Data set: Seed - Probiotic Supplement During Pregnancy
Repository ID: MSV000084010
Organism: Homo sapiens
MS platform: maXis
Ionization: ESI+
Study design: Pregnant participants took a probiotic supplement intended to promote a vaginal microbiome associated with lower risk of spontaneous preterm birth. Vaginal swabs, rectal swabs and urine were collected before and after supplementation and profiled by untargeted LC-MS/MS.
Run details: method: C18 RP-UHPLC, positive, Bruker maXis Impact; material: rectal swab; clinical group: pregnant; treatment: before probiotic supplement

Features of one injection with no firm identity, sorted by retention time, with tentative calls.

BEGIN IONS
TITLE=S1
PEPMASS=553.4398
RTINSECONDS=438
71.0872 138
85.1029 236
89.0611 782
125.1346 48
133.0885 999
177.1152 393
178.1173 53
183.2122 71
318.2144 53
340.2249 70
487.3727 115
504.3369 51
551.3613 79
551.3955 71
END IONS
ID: Ion C29H61O9+, likely [M+H]+ of C29H60O9; structure open. A better scan would help confirm this. (p = 0.78).
Peak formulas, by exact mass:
  71.0872 = C5H11+
  85.1029 = C6H13+
  89.0611 = C4H9O2+
  125.1346 = C9H17+
  133.0885 = C6H13O3+
  177.1152 = C8H17O4+
  183.2122 = C13H27+
Chance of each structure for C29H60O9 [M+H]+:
  CCCCCCCCCCCCCOCCOCCOCCOCCOCCOCCOCCOCCO 26%
  CC(C)CCCCCCCCCCOCCOCCOCCOCCOCCOCCOCCOCCO 3%
  not listed 71%

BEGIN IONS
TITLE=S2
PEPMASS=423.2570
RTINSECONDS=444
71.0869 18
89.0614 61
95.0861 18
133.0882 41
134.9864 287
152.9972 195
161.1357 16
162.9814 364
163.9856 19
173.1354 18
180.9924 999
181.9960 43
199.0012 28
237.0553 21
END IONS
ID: Tentatively dibutyl 2-dibutoxyphosphorylbutanedioate, CCCCOC(=O)CC(C(=O)OCCCC)P(=O)(OCCCC)OCCCC (C20H39O7P, [M+H]+). A better scan would help confirm this. (p = 0.57).
Peak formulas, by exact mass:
  89.0614 = C4H9O2+
  133.0882 = C6H13O3+
  134.9864 = C3H4O4P+
  152.9972 = C3H6O5P+
  162.9814 = C4H4O5P+
  180.9924 = C4H6O6P+
Chance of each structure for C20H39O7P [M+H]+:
  dibutyl 2-dibutoxyphosphorylbutanedioate, CCCCOC(=O)CC(C(=O)OCCCC)P(=O)(OCCCC)OCCCC 57%
  not listed 43%

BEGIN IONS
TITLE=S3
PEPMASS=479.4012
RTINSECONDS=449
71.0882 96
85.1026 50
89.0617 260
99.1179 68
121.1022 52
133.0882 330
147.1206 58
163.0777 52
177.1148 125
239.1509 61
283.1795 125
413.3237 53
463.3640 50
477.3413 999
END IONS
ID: Best ion formula, uncertain: C26H55O7+.

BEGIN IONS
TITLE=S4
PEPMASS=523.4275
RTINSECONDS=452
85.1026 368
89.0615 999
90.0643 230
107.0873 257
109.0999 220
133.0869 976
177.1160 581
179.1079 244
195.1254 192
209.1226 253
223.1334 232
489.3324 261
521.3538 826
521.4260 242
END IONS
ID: Ion C28H59O8+, likely [M+H]+ of C28H58O8; structure open. Likely class: Organooxygen compounds. A better scan would help confirm this. (p = 0.81).
Peak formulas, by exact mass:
  85.1026 = C6H13+
  107.0873 = C8H11+
  179.1079 = C11H15O2+
  195.1254 = C8H19O5+
  223.1334 = C13H19O3+
Chance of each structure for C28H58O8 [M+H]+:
  CCCCCCCCCCCCCCOCCOCCOCCOCCOCCOCCOCCO 36%
  not listed 64%

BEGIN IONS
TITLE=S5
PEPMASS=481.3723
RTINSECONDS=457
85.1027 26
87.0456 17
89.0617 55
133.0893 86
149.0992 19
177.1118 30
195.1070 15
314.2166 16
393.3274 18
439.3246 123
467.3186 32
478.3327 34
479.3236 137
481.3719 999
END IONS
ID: Mass differences fit C3H6 to 439.3246. Fragments with one fitting formula: 89.0617 C4H9O2+, 87.0456 C4H7O2+, 85.1027 C6H13+. Commonly read as 89.0617 (polyethylene glycol unit), though other structures fit.

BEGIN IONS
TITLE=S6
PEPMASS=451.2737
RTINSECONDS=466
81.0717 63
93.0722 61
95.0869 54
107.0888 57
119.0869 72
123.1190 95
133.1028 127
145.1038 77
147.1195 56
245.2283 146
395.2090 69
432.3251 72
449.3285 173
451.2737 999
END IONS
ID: Best ion formula, uncertain: C25H39O7+. A better scan would help confirm this.

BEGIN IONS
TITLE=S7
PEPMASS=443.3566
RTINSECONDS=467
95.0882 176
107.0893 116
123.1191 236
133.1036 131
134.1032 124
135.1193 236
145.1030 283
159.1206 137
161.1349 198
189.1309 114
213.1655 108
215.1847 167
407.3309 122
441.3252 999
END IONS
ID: Fragments with one fitting formula: 145.1030 C11H13+, 135.1193 C10H15+, 123.1191 C9H15+.

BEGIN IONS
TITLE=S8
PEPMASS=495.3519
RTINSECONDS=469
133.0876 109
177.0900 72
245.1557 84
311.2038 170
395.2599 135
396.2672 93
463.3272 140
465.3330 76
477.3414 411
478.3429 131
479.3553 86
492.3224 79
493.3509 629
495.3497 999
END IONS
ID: Mass differences fit H2O to 477.3414, CH4O to 463.3272.

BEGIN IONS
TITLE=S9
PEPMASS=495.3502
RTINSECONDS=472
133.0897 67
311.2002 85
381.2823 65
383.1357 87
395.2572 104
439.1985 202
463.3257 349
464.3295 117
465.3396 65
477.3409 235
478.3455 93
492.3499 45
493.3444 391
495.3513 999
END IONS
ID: Mass differences fit H2O to 477.3409, CH2O to 465.3396, CH4O to 463.3257.

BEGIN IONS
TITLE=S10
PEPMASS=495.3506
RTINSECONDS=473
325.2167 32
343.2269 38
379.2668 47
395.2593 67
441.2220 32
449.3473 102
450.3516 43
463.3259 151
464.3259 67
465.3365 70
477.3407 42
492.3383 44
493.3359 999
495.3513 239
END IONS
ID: Mass differences fit CH4O to 463.3259, CH2O2 to 449.3473. Formula candidates: C32H47O4+ (score 0.75, explains 78%); C25H52O7P+ (score 0.21, explains 83%). Assuming C32H47O4+: fragments: 477.3407 C32H45O3+, 465.3365 C31H45O3+, 463.3259 C31H43O3+, 449.3473 C31H45O2+, 395.2593 C26H35O3+, 379.2668 C26H35O2+.

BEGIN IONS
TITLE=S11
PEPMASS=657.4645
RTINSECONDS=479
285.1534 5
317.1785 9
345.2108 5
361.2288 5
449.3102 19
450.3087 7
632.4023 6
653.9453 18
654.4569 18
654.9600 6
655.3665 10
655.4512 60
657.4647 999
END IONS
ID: Formula candidates: C36H65O10+ (score 0.15, explains 54%).

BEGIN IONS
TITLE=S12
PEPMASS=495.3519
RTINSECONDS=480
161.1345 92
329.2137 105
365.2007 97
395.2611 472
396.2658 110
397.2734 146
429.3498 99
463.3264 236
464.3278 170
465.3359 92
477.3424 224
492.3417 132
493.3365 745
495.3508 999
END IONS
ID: Mass differences fit H2O to 477.3424, CH4O to 463.3264.

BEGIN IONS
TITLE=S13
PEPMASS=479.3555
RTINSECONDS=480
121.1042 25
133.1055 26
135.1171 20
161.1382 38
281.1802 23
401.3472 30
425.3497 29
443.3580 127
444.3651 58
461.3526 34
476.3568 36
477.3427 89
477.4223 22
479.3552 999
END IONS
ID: Best ion formula, uncertain: C30H48NaO3+. This ion alone may not settle the call.

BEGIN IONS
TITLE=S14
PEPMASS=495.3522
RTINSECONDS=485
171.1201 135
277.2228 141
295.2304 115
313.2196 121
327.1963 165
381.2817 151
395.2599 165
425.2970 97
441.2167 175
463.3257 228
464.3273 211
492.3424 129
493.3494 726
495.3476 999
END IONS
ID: Mass differences fit CH4O to 463.3257.

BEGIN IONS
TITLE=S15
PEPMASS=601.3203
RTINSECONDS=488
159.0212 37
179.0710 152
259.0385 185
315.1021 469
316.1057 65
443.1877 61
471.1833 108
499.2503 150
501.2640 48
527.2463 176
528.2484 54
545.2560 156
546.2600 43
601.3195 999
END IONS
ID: Best ion formula, uncertain: C28H51NaO10P+. A better scan would help confirm this. (p = 0.77).
Peak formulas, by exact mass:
  471.1833 = C20H33NaO9P+
  527.2463 = C24H41NaO9P+ (loss of C4H10O)
  545.2560 = C24H43NaO10P+ (loss of C4H8)
  601.3195 = C28H51NaO10P+ (precursor)

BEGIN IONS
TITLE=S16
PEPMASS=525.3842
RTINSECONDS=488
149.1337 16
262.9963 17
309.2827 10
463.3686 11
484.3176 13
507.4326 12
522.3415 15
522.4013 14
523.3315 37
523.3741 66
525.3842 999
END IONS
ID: Best ion formula, uncertain: C28H54NaO7+. A better scan would help confirm this.

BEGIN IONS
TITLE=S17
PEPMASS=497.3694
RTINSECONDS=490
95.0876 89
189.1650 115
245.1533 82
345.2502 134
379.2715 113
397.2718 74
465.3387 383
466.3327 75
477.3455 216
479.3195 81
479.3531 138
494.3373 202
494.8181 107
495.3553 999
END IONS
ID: Fragments with one fitting formula: 95.0876 C7H11+.

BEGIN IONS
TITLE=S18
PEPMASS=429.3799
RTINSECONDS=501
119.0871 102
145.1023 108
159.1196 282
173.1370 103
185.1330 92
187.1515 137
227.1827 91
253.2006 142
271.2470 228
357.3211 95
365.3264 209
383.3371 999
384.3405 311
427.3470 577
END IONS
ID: Mass differences fit C2H6O to 383.3371. Fragments with one fitting formula: 119.0871 C9H11+.

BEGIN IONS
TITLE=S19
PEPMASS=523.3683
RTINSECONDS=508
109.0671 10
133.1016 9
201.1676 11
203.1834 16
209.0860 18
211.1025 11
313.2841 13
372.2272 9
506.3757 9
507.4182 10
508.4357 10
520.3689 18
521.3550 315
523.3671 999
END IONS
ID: Best ion formula, uncertain: C28H52NaO7+. A better scan would help confirm this.

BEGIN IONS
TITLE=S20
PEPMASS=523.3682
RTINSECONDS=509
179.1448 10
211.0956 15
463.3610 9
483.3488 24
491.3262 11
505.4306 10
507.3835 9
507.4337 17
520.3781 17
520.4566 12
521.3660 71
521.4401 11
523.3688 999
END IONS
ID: Best ion formula, uncertain: C28H52NaO7+. A better scan would help confirm this.

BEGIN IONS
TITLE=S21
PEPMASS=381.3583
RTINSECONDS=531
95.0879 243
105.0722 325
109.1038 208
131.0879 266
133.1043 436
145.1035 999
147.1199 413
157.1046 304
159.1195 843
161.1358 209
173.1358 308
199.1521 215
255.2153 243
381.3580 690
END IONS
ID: Ion C28H45+, likely [M+H-2H2O]+ of C28H48O2; structure open. (p = 0.72).
Peak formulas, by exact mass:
  95.0879 = C7H11+
  105.0722 = C8H9+
  131.0879 = C10H11+
  145.1035 = C11H13+
  159.1195 = C12H15+
  255.2153 = C19H27+
  381.3580 = C28H45+ (precursor)

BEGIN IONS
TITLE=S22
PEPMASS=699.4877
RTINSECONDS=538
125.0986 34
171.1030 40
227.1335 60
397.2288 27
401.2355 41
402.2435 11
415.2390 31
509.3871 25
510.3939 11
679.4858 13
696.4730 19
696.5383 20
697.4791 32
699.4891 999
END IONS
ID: Mass differences fit HF to 679.4858. Fragments with one fitting formula: 125.0986 C8H13O+.

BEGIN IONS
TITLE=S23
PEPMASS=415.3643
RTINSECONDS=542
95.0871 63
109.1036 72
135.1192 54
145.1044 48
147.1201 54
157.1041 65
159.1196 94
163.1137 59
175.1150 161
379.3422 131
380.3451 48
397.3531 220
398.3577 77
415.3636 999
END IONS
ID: Best ion formula, uncertain: C28H47O2+. A better scan would help confirm this. (p = 0.84).
Peak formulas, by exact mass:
  95.0871 = C7H11+
  109.1036 = C8H13+
  135.1192 = C10H15+
  157.1041 = C12H13+
  159.1196 = C12H15+
  163.1137 = C11H15O+
  175.1150 = C12H15O+
  379.3422 = C28H43+ (loss of 2 H2O)
  397.3531 = C28H45O+ (loss of H2O)
  415.3636 = C28H47O2+ (precursor)

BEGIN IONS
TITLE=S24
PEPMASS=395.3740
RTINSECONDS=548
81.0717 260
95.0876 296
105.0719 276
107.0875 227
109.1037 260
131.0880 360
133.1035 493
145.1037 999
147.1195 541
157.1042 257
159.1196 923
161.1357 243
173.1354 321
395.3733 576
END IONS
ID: Best ion formula, uncertain: C29H47+. Likely class: Steroids and steroid derivatives. A better scan would help confirm this. (p = 0.85).
Peak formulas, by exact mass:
  81.0717 = C6H9+
  95.0876 = C7H11+
  105.0719 = C8H9+
  107.0875 = C8H11+
  109.1037 = C8H13+
  131.0880 = C10H11+
  133.1035 = C10H13+
  145.1037 = C11H13+
  147.1195 = C11H15+
  159.1196 = C12H15+
  173.1354 = C13H17+
  395.3733 = C29H47+ (precursor)
Chance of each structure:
  Ikshusterol, CCC(CCC(C)C1CCC2C3C(O)C=C4CC(O)CCC4(C)C3CCC12C)C(C)C as [M+H-2H2O]+ 13%
  Stigmast-4-ene-3,6-diol, CCC(CCC(C)C1CCC2C3CC(O)C4=CC(O)CCC4(C)C3CCC12C)C(C)C as [M+H-2H2O]+ 3%
  CCC(CCC(C)C1CCC2C3C=CC4=CC=CCC4(C)C3CCC12C)C(C)C as [M+H]+ 3%
  not listed 81%

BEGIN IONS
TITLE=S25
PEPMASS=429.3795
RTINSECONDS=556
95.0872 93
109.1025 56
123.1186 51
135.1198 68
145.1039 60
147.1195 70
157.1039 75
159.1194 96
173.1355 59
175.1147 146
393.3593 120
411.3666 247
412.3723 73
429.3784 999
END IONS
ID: [M+H]+ of C29H48O2; a weak lead is CCC(CCC(C)C1CCC2C3C(=O)C=C4CC(O)CCC4(C)C3CCC12C)C(C)C or something close to it. Likely class: Steroids and steroid derivatives. (p = 0.51).
Peak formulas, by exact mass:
  95.0872 = C7H11+
  109.1025 = C8H13+
  123.1186 = C9H15+
  145.1039 = C11H13+
  147.1195 = C11H15+
  157.1039 = C12H13+
  159.1194 = C12H15+
  173.1355 = C13H17+
  175.1147 = C12H15O+
  411.3666 = C29H47O+ (loss of H2O)
  429.3784 = C29H49O2+ (precursor)
Chance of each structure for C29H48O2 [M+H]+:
  CCC(CCC(C)C1CCC2C3C(=O)C=C4CC(O)CCC4(C)C3CCC12C)C(C)C 24%
  6alpha-hydroxystigmast-4-en-3-one, CCC(CCC(C)C1CCC2C3CC(O)C4=CC(=O)CCC4(C)C3CCC12C)C(C)C 10%
  CCC(CCC(C)C1CCC2C3C(C=O)=C4CC(O)CCC4(C)C3CCC12C)C(C)C 5%
  not listed 61%

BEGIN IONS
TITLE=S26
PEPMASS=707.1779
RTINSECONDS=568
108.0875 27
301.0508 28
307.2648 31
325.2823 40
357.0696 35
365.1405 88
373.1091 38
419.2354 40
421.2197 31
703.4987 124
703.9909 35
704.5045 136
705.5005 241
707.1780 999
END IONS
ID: Reads as siloxane background ion. A better scan would help confirm this. (p = 0.93)

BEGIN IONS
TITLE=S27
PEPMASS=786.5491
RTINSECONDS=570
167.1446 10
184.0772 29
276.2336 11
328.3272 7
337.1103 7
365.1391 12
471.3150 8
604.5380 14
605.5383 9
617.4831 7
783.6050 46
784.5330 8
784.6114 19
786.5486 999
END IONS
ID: Best ion formula, uncertain: C44H78NNaO7P+. This ion alone may not settle the call.

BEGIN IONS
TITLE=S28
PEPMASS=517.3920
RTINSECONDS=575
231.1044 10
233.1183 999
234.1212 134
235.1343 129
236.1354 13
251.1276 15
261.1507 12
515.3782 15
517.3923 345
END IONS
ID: Ion C30H54NaO5+, likely [M+Na]+ of C30H54O5; structure open. A better scan would help confirm this. (p = 0.76)

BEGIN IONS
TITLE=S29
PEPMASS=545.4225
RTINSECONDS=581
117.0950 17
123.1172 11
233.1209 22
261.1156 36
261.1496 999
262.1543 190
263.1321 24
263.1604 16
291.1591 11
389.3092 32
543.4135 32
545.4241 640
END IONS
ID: Ion C32H58NaO5+, likely [M+Na]+ of C32H58O5; structure open. (p = 0.88).
Chance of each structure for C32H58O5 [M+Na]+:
  CCCCCCCCCCCCCCCCCC(=O)OC1CCC(C)C23OC(C)C(CC(O)C12C)C3O (in silico) 4%
  CCCCCCCCCCCCCCCCCC(=O)OC1CCC(O)C2CC(=O)OC(C)CCCCC12 (in silico) 3%
  CCCCCCCCCCCCCCCCCOC1OC2OC3(C)CCC4C(C)CCC(C1C)C24OO3 (in silico) 3%
  not listed 90%
